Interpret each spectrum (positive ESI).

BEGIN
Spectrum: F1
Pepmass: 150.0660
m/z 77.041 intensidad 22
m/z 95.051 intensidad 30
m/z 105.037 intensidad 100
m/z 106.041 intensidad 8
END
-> Likely formula C7H7N3O ([M+H]+, ion C7H8N3O+). Much of the strong signal is not assigned to this ion. Retention 221 s.

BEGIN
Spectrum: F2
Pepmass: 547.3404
m/z 87.045 intensidad 10 (C4H7O2+)
m/z 89.062 intensidad 96 (C4H9O2+ from *CCOCCO)
m/z 90.066 intensidad 5
m/z 123.046 intensidad 7 (C7H7O2+)
m/z 131.072 intensidad 5 (C6H11O3+)
m/z 133.088 intensidad 100 (C6H13O3+ from *CCOCCOCCO)
m/z 134.090 intensidad 7
m/z 151.041 intensidad 4 (C8H7O3+)
m/z 163.041 intensidad 4 (C9H7O3+)
m/z 175.100 intensidad 6
m/z 177.115 intensidad 28
m/z 181.052 intensidad 7 (C9H9O4+)
m/z 213.126 intensidad 22 (C15H17O+)
m/z 221.139 intensidad 4
m/z 233.077 intensidad 4
m/z 247.138 intensidad 11
m/z 249.115 intensidad 8 (C14H17O4+)
m/z 275.130 intensidad 8 (C16H19O4+)
m/z 283.157 intensidad 5 (C15H23O5+)
m/z 285.134 intensidad 55 (C14H21O6+)
m/z 286.138 intensidad 8
m/z 293.142 intensidad 20 (C16H21O5+)
m/z 294.144 intensidad 4
m/z 303.088 intensidad 8
m/z 319.111 intensidad 5
m/z 333.226 intensidad 4
m/z 337.111 intensidad 22
m/z 338.118 intensidad 4
END
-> [M+H]+ of C24H50O13, probably dodecaethylene glycol, OCCOCCOCCOCCOCCOCCOCCOCCOCCOCCOCCOCCO. Retention 197 s.
Ranked candidates for C24H50O13 [M+H]+: 0.78 dodecaethylene glycol, OCCOCCOCCOCCOCCOCCOCCOCCOCCOCCOCCOCCO | 0.22 other

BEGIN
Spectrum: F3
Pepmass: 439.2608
m/z 70.067 intensidad 8 (C4H8N+)
m/z 72.083 intensidad 19
m/z 86.098 intensidad 9 (C5H12N+)
m/z 116.072 intensidad 100 (C5H10NO2+)
m/z 117.075 intensidad 5
m/z 129.068 intensidad 7 (C5H9N2O2+)
m/z 197.130 intensidad 44 (C10H17N2O2+)
m/z 198.133 intensidad 5
m/z 215.141 intensidad 10
m/z 225.126 intensidad 7
m/z 296.200 intensidad 2
END
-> Ion formula probably C21H35N4O6+. A better scan would help confirm this. Retention 203 s.

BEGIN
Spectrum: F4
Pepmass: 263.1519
m/z 67.056 intensidad 3
m/z 69.071 intensidad 3
m/z 79.056 intensidad 14 (C6H7+)
m/z 81.072 intensidad 15 (C6H9+)
m/z 83.051 intensidad 8 (C5H7O+)
m/z 83.088 intensidad 37 (C6H11+)
m/z 91.056 intensidad 5 (C7H7+)
m/z 93.073 intensidad 4
m/z 97.103 intensidad 83 (C7H13+)
m/z 101.061 intensidad 4 (C5H9O2+)
m/z 101.097 intensidad 5 (C6H13O+)
m/z 105.072 intensidad 3
m/z 107.087 intensidad 38 (C8H11+)
m/z 108.091 intensidad 5
m/z 109.067 intensidad 3
m/z 109.103 intensidad 3
m/z 111.081 intensidad 3
m/z 113.061 intensidad 3
m/z 125.098 intensidad 100 (C8H13O+)
m/z 126.101 intensidad 5
m/z 135.083 intensidad 13 (C9H11O+)
m/z 143.109 intensidad 6 (C8H15O2+)
m/z 153.093 intensidad 11 (C9H13O2+)
m/z 171.104 intensidad 24 (C9H15O3+ loss of C3H8O3)
m/z 189.114 intensidad 38 (C9H17O4+ loss of C3H6O2)
m/z 190.118 intensidad 3
m/z 227.129 intensidad 29 (C12H19O4+ loss of 2 H2O)
m/z 245.142 intensidad 11 (C12H21O5+ loss of H2O)
END
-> Ion formula probably C12H23O6+. A better scan would help confirm this. Retention 205 s.

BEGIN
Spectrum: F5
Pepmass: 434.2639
m/z 107.088 intensidad 40 (C8H11+)
m/z 109.104 intensidad 59
m/z 124.088 intensidad 68 (C6H10N3+)
m/z 125.096 intensidad 45 (C8H13O+)
m/z 133.103 intensidad 50 (C10H13+)
m/z 134.063 intensidad 34
m/z 135.120 intensidad 34
m/z 149.136 intensidad 33
m/z 150.057 intensidad 45 (C8H8NO2+)
m/z 151.115 intensidad 57
m/z 159.119 intensidad 32 (C12H15+)
m/z 171.112 intensidad 38 (C8H15N2O2+)
m/z 189.118 intensidad 46
m/z 195.138 intensidad 36 (C12H19O2+)
m/z 204.048 intensidad 100
m/z 227.132 intensidad 65
m/z 244.141 intensidad 59
m/z 245.143 intensidad 75
m/z 248.130 intensidad 37 (C14H18NO3+)
m/z 264.127 intensidad 56 (C14H18NO4+)
m/z 277.219 intensidad 100 (C18H29O2+)
m/z 293.215 intensidad 52
m/z 295.230 intensidad 82 (C18H31O3+)
m/z 297.225 intensidad 40 (C21H29O+)
m/z 314.148 intensidad 37
m/z 398.240 intensidad 58
m/z 416.250 intensidad 38
m/z 431.303 intensidad 34
END
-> Ion formula probably C23H36N3O5+. A better scan would help confirm this. Retention 272 s.

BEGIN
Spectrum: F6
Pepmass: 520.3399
m/z 87.046 intensidad 4
m/z 89.061 intensidad 54 (C4H9O2+ from *CCOCCO)
m/z 90.065 intensidad 4
m/z 131.073 intensidad 4
m/z 133.088 intensidad 100 (C6H13O3+ from *CCOCCOCCO)
m/z 134.092 intensidad 7
m/z 175.099 intensidad 3
m/z 177.114 intensidad 41 (C8H17O4+ from *CCOCCOCCOCCO)
m/z 178.117 intensidad 2
m/z 213.127 intensidad 3
m/z 219.104 intensidad 6
m/z 221.141 intensidad 7 (C10H21O5+ from *CCOCCOCCOCCOCCO)
m/z 265.167 intensidad 3
m/z 309.194 intensidad 3
m/z 459.287 intensidad 2
m/z 503.313 intensidad 20 (C22H47O12+ loss of NH3)
m/z 504.317 intensidad 5
m/z 520.335 intensidad 2 (C22H50NO12+ (precursor))
END
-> [M+NH4]+ of C22H46O12, probably undecaethylene glycol, OCCOCCOCCOCCOCCOCCOCCOCCOCCOCCOCCO. Likely class: Organooxygen compounds. Retention 191 s.
Ranked candidates for C22H46O12 [M+NH4]+: 0.85 undecaethylene glycol, OCCOCCOCCOCCOCCOCCOCCOCCOCCOCCOCCO | 0.15 other

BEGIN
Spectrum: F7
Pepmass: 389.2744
m/z 95.088 intensidad 16
m/z 105.072 intensidad 14 (C8H9+)
m/z 107.087 intensidad 13 (C8H11+)
m/z 119.087 intensidad 33 (C9H11+)
m/z 133.102 intensidad 16 (C10H13+)
m/z 143.087 intensidad 18 (C11H11+)
m/z 145.103 intensidad 38 (C11H13+)
m/z 147.118 intensidad 27 (C11H15+)
m/z 157.102 intensidad 20 (C12H13+)
m/z 159.120 intensidad 26
m/z 169.103 intensidad 24 (C13H13+)
m/z 171.119 intensidad 19 (C13H15+)
m/z 183.121 intensidad 16
m/z 185.132 intensidad 17 (C14H17+)
m/z 197.135 intensidad 25 (C15H17+)
m/z 209.135 intensidad 18 (C16H17+)
m/z 211.151 intensidad 42
m/z 225.169 intensidad 23
m/z 229.163 intensidad 19
m/z 245.155 intensidad 24 (C16H21O2+)
m/z 247.172 intensidad 18 (C16H23O2+)
m/z 252.191 intensidad 14
m/z 261.189 intensidad 16
m/z 335.241 intensidad 31 (C24H31O+ loss of 3 H2O)
m/z 353.252 intensidad 100 (C24H33O2+ loss of 2 H2O)
m/z 354.255 intensidad 21
m/z 371.264 intensidad 38
m/z 389.272 intensidad 12 (C24H37O4+ (precursor))
END
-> Likely CC(CCC(=O)O)C1CCC2C3C(O)C(O)C4CC(O)CCC4(C)C3CC(O)C12C or a close isomer (C24H40O6, [M+H-2H2O]+). Likely class: Steroids and steroid derivatives. Retention 282 s.
Ranked candidates: 0.11 3beta,7alpha,12alpha-Trihydroxychol-5-en-24-oic Acid, CC(CCC(=O)O)C1CCC2C3C(O)C=C4CC(O)CCC4(C)C3CC(O)C12C as [M+H-H2O]+ | 0.05 CC(CCC(=O)O)C1CCC2C3C(O)C(O)C4CC(O)CCC4(C)C3CC(O)C12C as [M+H-2H2O]+ | 0.04 CC(CCC(=O)O)C1CCC2C3C(=O)C(O)C4CC(O)CCC4(C)C3CCC12C as [M+H-H2O]+ | 0.80 other

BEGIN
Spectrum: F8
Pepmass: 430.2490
m/z 73.030 intensidad 3
m/z 84.084 intensidad 2
m/z 86.097 intensidad 3
m/z 99.046 intensidad 6 (C5H7O2+)
m/z 102.093 intensidad 8 (C5H12NO+)
m/z 115.040 intensidad 11 (C5H7O3+)
m/z 116.072 intensidad 2
m/z 123.119 intensidad 14 (C9H15+)
m/z 135.082 intensidad 3
m/z 137.098 intensidad 2
m/z 159.067 intensidad 26 (C7H11O4+)
m/z 160.069 intensidad 3
m/z 167.075 intensidad 8
m/z 169.076 intensidad 3
m/z 193.089 intensidad 4
m/z 216.126 intensidad 100 (C10H18NO4+)
m/z 217.128 intensidad 11
m/z 227.062 intensidad 11
m/z 240.083 intensidad 6
m/z 242.143 intensidad 5
m/z 245.073 intensidad 17
m/z 249.148 intensidad 3
m/z 263.082 intensidad 21
m/z 301.100 intensidad 10
m/z 302.101 intensidad 2
m/z 319.109 intensidad 28
m/z 427.270 intensidad 3
m/z 430.244 intensidad 11
END
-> Ion formula probably C21H36NO8+. A better scan would help confirm this. Retention 206 s.
Ranked candidates for C21H35NO8 [M+H]+: 0.19 COC(=O)CCC(=O)OCCN1C(C)(C)CC(OC(=O)CCC(=O)OC)CC1(C)C | 0.04 CC1(C)CC(OC(=O)CCCC(=O)O)CC(C)(C)N1CCOC(=O)CCCC(=O)O (in silico) | 0.77 other

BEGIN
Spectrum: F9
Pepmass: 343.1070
m/z 86.098 intensidad 13
m/z 95.051 intensidad 4
m/z 105.035 intensidad 35 (C7H5O+)
m/z 106.040 intensidad 4
m/z 110.038 intensidad 2
m/z 123.047 intensidad 2
m/z 125.063 intensidad 2
m/z 127.041 intensidad 2
m/z 132.101 intensidad 2
m/z 140.050 intensidad 13
m/z 140.145 intensidad 3
m/z 153.057 intensidad 6 (C8H9O3+)
m/z 155.072 intensidad 6 (C8H11O3+)
m/z 163.077 intensidad 34 (C10H11O2+)
m/z 164.079 intensidad 5
m/z 171.067 intensidad 5 (C8H11O4+)
m/z 181.052 intensidad 100 (C9H9O4+)
m/z 182.056 intensidad 8
m/z 185.168 intensidad 7
m/z 199.062 intensidad 2
m/z 231.175 intensidad 4
m/z 245.074 intensidad 3
m/z 263.084 intensidad 2
m/z 341.196 intensidad 4
END
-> Tentatively COc1cc(C(=O)OCC2OC(O)C(O)C(O)C2O)cc(OC)c1O or a related isomer (C15H20O10, [M+H-H2O]+). Retention 198 s.
Ranked candidates for C15H20O10 [M+H-H2O]+: 0.30 COc1cc(C(=O)OCC2OC(O)C(O)C(O)C2O)cc(OC)c1O | 0.08 Benzoic acid + 1O, 2MeO, O-Hex, COc1cc(C(=O)OC2OC(CO)C(O)C(O)C2O)cc(OC)c1O | 0.05 COc1cc(C(=O)OC2C(O)OC(CO)C(O)C2O)cc(OC)c1O | 0.04 COc1cc(C(=O)OC2C(O)C(O)OC(CO)C2O)cc(OC)c1O (in silico) | 0.53 other

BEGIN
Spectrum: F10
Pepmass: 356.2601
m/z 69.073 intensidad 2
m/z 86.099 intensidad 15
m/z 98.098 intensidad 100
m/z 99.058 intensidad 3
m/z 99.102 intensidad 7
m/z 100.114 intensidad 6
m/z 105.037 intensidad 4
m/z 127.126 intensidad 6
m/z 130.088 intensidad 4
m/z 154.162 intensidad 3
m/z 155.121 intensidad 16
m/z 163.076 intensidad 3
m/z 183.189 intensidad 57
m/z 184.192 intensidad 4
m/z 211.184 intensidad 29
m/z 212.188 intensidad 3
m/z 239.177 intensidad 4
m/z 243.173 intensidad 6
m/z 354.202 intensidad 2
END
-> Ion formula probably C18H34N3O4+. Much of the strong signal is not assigned to this ion. Retention 216 s.

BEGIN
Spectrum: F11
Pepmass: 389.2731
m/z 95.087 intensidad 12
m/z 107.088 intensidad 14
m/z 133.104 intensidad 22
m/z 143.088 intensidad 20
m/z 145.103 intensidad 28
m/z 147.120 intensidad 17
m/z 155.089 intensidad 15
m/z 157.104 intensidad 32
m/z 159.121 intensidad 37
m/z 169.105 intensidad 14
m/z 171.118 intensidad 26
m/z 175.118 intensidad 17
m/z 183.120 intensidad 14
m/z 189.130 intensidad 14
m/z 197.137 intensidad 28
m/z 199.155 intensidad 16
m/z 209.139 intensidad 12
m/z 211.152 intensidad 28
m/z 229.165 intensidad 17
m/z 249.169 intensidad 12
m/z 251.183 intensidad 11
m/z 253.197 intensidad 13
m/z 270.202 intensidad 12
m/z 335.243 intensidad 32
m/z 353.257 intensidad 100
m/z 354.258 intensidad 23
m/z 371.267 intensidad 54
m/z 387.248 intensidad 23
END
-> Ion formula probably C24H37O4+. A better scan would help confirm this. Retention 252 s.

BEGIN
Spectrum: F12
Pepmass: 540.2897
m/z 70.067 intensidad 7 (C4H8N+)
m/z 86.100 intensidad 2
m/z 116.055 intensidad 3
m/z 116.073 intensidad 9 (C5H10NO2+)
m/z 159.096 intensidad 4
m/z 181.052 intensidad 17
m/z 182.055 intensidad 3
m/z 187.091 intensidad 12 (C8H15N2OS+)
m/z 188.096 intensidad 2
m/z 211.147 intensidad 2
m/z 213.125 intensidad 100 (C10H17N2O3+)
m/z 214.129 intensidad 12
m/z 215.088 intensidad 15
m/z 215.133 intensidad 4
m/z 300.178 intensidad 3
m/z 328.170 intensidad 2
m/z 337.110 intensidad 3
m/z 481.268 intensidad 9
m/z 482.276 intensidad 2
m/z 537.300 intensidad 2
END
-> Likely formula C25H41N5O6S ([M+H]+, ion C25H42N5O6S+). A better scan would help confirm this. Retention 194 s.

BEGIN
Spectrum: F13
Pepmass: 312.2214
m/z 81.074 intensidad 3
m/z 85.031 intensidad 15
m/z 95.051 intensidad 2
m/z 95.087 intensidad 2
m/z 105.036 intensidad 40 (C7H5O+)
m/z 107.089 intensidad 2
m/z 123.082 intensidad 3
m/z 125.061 intensidad 3
m/z 144.104 intensidad 2
m/z 149.062 intensidad 100 (C9H9O2+)
m/z 150.064 intensidad 4
m/z 151.041 intensidad 9 (C8H7O3+)
m/z 181.051 intensidad 3
m/z 211.076 intensidad 3
m/z 312.220 intensidad 3 (C17H30NO4+ (precursor))
END
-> Ion formula probably C17H30NO4+. A better scan would help confirm this. Retention 198 s.

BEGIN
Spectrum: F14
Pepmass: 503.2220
m/z 86.098 intensidad 3
m/z 130.067 intensidad 11 (C9H8N+)
m/z 144.082 intensidad 2
m/z 156.083 intensidad 5 (C11H10N+)
m/z 159.099 intensidad 4
m/z 168.079 intensidad 2
m/z 181.051 intensidad 3
m/z 183.095 intensidad 18
m/z 184.078 intensidad 56 (C12H10NO+)
m/z 185.081 intensidad 7
m/z 185.112 intensidad 2
m/z 188.074 intensidad 11
m/z 199.111 intensidad 4
m/z 211.090 intensidad 2
m/z 213.127 intensidad 2
m/z 229.101 intensidad 100
m/z 230.104 intensidad 18
m/z 231.115 intensidad 3
m/z 245.143 intensidad 4 (C13H17N4O+)
m/z 247.136 intensidad 2
m/z 255.156 intensidad 3
m/z 257.099 intensidad 6
m/z 283.145 intensidad 3
m/z 293.137 intensidad 2
m/z 311.144 intensidad 4
m/z 328.174 intensidad 4
END
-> Likely formula C24H30N4O8 ([M+H]+, ion C24H31N4O8+). Retention 217 s.
Ranked candidates for C24H30N4O8 [M+H]+: 0.21 CC(C)C(NC(=O)C1(C)NC(C(=O)O)Cc2c1[nH]c1ccccc21)C(=O)NC(CCC(=O)O)C(=O)O (in silico) | 0.79 other

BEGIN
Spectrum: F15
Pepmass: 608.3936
m/z 86.098 intensidad 8
m/z 89.061 intensidad 77 (C4H9O2+)
m/z 103.042 intensidad 15
m/z 116.071 intensidad 9
m/z 131.070 intensidad 10 (C6H11O3+)
m/z 133.088 intensidad 100 (C6H13O3+)
m/z 177.115 intensidad 37
m/z 181.052 intensidad 27
m/z 195.188 intensidad 13
m/z 213.126 intensidad 32 (C15H17O+)
m/z 223.183 intensidad 23
m/z 230.141 intensidad 9 (C11H20NO4+)
m/z 267.158 intensidad 61 (C15H23O4+)
m/z 268.164 intensidad 10
m/z 277.193 intensidad 8 (C21H25+)
m/z 285.097 intensidad 8 (C13H17O7+)
m/z 285.135 intensidad 12 (C14H21O6+)
m/z 291.124 intensidad 8 (C16H19O5+)
m/z 293.141 intensidad 10 (C16H21O5+)
m/z 307.206 intensidad 10 (C22H27O+)
m/z 319.107 intensidad 9
m/z 337.108 intensidad 10
m/z 347.145 intensidad 7
m/z 347.200 intensidad 10
m/z 349.173 intensidad 15
m/z 365.143 intensidad 16
m/z 591.365 intensidad 21 (C26H55O14+ loss of NH3)
m/z 608.391 intensidad 17 (C26H58NO14+ (precursor))
END
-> Ion formula probably C26H58NO14+. Retention 204 s.

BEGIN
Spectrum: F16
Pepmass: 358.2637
m/z 67.055 intensidad 5 (C5H7+)
m/z 69.073 intensidad 5
m/z 79.057 intensidad 3
m/z 81.072 intensidad 54 (C6H9+)
m/z 82.076 intensidad 4
m/z 83.087 intensidad 2
m/z 85.030 intensidad 13 (C4H5O2+)
m/z 85.066 intensidad 4
m/z 95.087 intensidad 100 (C7H11+)
m/z 96.090 intensidad 8
m/z 97.101 intensidad 3
m/z 105.036 intensidad 24
m/z 107.088 intensidad 3
m/z 109.102 intensidad 2
m/z 119.088 intensidad 3
m/z 137.097 intensidad 3
m/z 137.134 intensidad 96 (C10H17+)
m/z 138.136 intensidad 8
m/z 144.105 intensidad 25
m/z 145.052 intensidad 5
m/z 145.104 intensidad 4
m/z 147.118 intensidad 3
m/z 155.145 intensidad 53 (C10H19O+)
m/z 156.148 intensidad 8
m/z 163.078 intensidad 29 (C10H11O2+)
m/z 281.176 intensidad 3
m/z 299.192 intensidad 6
m/z 358.264 intensidad 95 (C19H36NO5+ (precursor))
END
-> Ion formula probably C19H36NO5+. A better scan would help confirm this. Retention 283 s.

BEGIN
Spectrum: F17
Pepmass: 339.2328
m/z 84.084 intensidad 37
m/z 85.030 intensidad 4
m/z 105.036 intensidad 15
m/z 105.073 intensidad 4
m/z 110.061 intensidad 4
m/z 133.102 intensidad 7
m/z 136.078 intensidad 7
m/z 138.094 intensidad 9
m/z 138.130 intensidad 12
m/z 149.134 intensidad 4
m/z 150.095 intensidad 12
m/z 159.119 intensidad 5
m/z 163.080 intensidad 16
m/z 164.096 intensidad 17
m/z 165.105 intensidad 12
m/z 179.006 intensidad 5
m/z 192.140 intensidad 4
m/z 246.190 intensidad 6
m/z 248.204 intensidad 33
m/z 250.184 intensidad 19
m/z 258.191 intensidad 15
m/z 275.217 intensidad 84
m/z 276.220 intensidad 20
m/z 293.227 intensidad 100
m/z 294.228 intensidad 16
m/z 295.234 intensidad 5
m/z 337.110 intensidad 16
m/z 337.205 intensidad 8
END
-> Ion formula probably C21H32NaO2+. This ion alone may not settle the call. Much of the strong signal is not assigned to this ion. Retention 277 s.

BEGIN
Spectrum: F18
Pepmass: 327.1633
m/z 103.056 intensidad 6 (C8H7+)
m/z 105.071 intensidad 9 (C8H9+)
m/z 107.087 intensidad 3
m/z 109.064 intensidad 3
m/z 121.066 intensidad 7 (C8H9O+)
m/z 122.038 intensidad 4
m/z 123.084 intensidad 4
m/z 131.050 intensidad 18 (C9H7O+)
m/z 132.056 intensidad 3
m/z 133.067 intensidad 14 (C9H9O+)
m/z 134.066 intensidad 3
m/z 135.082 intensidad 11 (C9H11O+)
m/z 137.061 intensidad 100 (C8H9O2+)
m/z 138.064 intensidad 7
m/z 145.067 intensidad 13
m/z 149.062 intensidad 3
m/z 151.077 intensidad 11 (C9H11O2+)
m/z 157.067 intensidad 5 (C11H9O+)
m/z 163.077 intensidad 33 (C10H11O2+)
m/z 164.082 intensidad 5
m/z 175.079 intensidad 6
m/z 181.051 intensidad 4
m/z 189.094 intensidad 4
m/z 211.144 intensidad 4
m/z 263.109 intensidad 3
m/z 295.137 intensidad 4
m/z 325.171 intensidad 3
m/z 325.204 intensidad 12
END
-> Ion formula probably C20H23O4+. A better scan would help confirm this. Retention 204 s.
Ranked candidates for C20H26O6 [M+H-2H2O]+: 0.26 Secoisolariciresinol, COc1cc(CC(CO)C(CO)Cc2ccc(O)c(OC)c2)ccc1O | 0.74 other

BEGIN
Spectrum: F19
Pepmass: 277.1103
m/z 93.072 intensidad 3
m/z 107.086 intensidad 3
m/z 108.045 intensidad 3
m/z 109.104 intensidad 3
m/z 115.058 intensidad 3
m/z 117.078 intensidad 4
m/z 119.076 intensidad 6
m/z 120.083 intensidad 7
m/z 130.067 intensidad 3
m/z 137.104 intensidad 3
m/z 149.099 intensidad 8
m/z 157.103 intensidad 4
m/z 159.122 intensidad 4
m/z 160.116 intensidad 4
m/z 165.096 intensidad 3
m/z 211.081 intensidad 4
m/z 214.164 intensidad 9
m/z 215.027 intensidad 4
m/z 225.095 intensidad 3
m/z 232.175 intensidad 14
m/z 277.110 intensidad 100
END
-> Ion formula probably C15H17O5+. A better scan would help confirm this. Retention 233 s.

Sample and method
Organism or sample type: Homo sapiens
Instrument: maXis
Preparation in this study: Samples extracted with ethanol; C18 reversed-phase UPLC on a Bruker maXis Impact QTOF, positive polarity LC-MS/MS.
Method: C18 RP-UPLC maXis Impact positive mode
Clinical group: healthy late preterm infant
Material: feces
Accession: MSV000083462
